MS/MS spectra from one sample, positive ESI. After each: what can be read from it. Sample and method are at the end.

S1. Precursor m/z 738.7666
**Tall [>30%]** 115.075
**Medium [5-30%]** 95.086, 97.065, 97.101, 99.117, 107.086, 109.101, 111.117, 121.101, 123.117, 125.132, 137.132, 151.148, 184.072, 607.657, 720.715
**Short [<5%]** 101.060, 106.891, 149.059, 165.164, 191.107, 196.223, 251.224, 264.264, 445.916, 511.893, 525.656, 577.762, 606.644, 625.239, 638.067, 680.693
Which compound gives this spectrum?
Small ions: 125.132 C9H17+, 123.117 C9H15+, 111.117 C8H15+, 107.086 C8H11+, 99.117 C7H15+, 97.101 C7H13+. Ranked ion formulas (unconfirmed): C48H100NO3+ (91% of fragment height). Eluted at 4160 s.

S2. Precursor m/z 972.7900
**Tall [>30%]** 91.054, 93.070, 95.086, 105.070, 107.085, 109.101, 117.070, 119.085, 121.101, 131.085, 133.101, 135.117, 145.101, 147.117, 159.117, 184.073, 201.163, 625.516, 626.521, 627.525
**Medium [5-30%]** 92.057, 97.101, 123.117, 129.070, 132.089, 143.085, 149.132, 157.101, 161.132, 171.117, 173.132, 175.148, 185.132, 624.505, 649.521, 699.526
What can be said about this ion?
Small ions: 129.070 C10H9+, 97.101 C7H13+. Eluted at 4162 s.

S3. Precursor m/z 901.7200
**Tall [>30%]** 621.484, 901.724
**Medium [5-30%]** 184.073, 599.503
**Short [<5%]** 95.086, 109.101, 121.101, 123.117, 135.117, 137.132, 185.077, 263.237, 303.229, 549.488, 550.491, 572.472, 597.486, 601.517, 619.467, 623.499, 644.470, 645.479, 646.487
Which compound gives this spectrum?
Tentative composition C57H98NaO6+. Eluted at 4163 s.
Peak formulas, by exact mass: 95.086: C7H11+; 109.101: C8H13+; 123.117: C9H15+; 901.724: precursor

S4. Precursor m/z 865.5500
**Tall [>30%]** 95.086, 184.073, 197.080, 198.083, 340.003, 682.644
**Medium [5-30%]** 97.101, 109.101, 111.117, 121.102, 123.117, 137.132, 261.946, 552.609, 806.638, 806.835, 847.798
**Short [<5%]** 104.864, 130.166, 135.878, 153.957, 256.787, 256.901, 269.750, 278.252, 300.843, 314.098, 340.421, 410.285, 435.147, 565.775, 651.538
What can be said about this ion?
Small ions: 123.117 C9H15+, 121.102 C9H13+, 111.117 C8H15+, 97.101 C7H13+. Eluted at 4171 s.

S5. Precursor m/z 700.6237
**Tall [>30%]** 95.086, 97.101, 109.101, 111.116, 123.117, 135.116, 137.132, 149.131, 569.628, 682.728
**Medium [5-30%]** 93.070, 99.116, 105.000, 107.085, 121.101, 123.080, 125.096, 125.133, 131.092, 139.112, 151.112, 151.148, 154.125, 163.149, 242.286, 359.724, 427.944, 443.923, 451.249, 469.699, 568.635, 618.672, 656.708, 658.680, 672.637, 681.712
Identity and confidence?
Small ions: 163.149 C12H19+, 125.133 C9H17+, 111.116 C8H15+, 109.101 C8H13+, 99.116 C7H15+, 97.101 C7H13+. Ranked ion formulas (unconfirmed): C45H82NO4+ (74% of fragment height). Eluted at 4172 s.

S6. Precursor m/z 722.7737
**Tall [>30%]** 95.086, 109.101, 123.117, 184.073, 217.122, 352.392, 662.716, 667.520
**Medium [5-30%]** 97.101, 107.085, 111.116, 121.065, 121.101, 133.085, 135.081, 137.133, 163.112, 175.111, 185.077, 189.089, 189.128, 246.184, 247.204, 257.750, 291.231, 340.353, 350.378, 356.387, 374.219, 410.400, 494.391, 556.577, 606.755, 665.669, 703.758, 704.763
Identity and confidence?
Precursor loses H2O to 704.763. Small ions: 137.133 C10H17+, 111.116 C8H15+, 97.101 C7H13+, 95.086 C7H11+. Eluted at 4174 s.

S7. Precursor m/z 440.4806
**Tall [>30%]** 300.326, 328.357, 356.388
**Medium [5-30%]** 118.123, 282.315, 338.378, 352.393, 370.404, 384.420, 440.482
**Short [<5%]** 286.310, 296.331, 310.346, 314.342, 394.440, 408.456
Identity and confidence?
Precursor loses C4H8 to 384.420. Ranked ion formulas (unconfirmed): C29H62NO+ (96% of fragment height). If right, neutral C29H61NO, [M+H]+. Assuming C29H62NO+: fragment formulas: 384.420 C25H54NO+, 370.404 C24H52NO+, 356.388 C23H50NO+, 352.393 C24H50N+, 338.378 C23H48N+, 328.357 C21H46NO+, 310.346 C21H44N+, 300.326 C19H42NO+, 286.310 C18H40NO+, 282.315 C19H40N+, 118.123 C6H16NO+. Eluted at 4180 s.

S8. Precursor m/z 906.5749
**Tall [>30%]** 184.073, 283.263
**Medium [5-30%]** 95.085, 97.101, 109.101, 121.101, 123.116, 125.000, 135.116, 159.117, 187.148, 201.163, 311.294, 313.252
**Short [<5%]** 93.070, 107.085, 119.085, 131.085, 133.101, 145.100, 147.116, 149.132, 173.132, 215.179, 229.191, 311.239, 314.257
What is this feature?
Small ions: 159.117 C12H15+, 97.101 C7H13+. Eluted at 4183 s.

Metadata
Organism or sample type: Homo sapiens
Mass spectrometer: LTQ Orbitrap Velos
Study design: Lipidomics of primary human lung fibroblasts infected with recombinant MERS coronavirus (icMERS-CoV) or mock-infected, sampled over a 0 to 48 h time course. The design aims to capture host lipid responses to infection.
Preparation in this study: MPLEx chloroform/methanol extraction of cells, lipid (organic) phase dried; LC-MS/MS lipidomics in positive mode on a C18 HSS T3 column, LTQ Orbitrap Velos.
Sample metadata: time: 24 h; method: lipidomics LC-MS/MS, HSST3 column, positive mode; treatment: icMERS-CoV infection; material: primary lung fibroblasts
Title: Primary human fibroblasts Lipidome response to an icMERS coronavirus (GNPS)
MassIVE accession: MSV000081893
